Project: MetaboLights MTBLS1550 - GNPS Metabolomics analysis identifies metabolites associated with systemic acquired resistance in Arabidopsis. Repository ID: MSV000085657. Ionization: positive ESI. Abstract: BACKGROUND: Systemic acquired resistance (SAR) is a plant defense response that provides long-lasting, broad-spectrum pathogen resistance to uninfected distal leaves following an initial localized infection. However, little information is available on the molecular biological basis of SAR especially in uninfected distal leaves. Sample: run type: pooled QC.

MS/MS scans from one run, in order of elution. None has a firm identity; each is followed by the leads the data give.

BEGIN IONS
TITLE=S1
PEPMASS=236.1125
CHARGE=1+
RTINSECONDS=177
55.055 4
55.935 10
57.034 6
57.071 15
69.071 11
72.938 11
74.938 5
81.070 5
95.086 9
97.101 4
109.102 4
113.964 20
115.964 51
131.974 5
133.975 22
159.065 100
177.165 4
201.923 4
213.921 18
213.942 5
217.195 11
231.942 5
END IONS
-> Fragments: 159.065 C7H11O4+, 69.071 C5H9+, 57.071 C4H9+. Likely triacetin, CC(=O)OCC(COC(C)=O)OC(C)=O or a close isomer (C9H14O6, [M+NH4]+).

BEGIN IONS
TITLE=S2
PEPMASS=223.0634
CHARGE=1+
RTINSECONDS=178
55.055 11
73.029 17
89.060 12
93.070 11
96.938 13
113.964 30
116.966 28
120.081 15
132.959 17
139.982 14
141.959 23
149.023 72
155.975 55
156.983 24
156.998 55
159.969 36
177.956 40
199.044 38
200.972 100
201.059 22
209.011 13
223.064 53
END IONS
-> Low-mass fragments fit 120.081 C8H10N+, 93.070 C7H9+, 89.060 C4H9O2+, 73.029 C3H5O2+.

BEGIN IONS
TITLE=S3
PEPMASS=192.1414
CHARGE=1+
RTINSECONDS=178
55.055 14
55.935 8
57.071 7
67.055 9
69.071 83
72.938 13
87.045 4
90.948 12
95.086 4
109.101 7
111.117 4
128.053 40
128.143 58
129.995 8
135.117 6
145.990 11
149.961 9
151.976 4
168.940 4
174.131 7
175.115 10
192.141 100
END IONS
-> Losses from the precursor: NH3 to 175.115. Fragment formulas: 175.115 C9H19OS+, 128.143 C8H18N+, 69.071 C5H9+, 55.055 C4H7+. Likely 8-aminooctyl-methyl-oxidosulfanium, C[S+]([O-])CCCCCCCCN (C9H21NOS, [M+H]+).
Possible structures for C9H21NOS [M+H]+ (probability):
8-aminooctyl-methyl-oxidosulfanium, C[S+]([O-])CCCCCCCCN: 0.75
other: 0.25
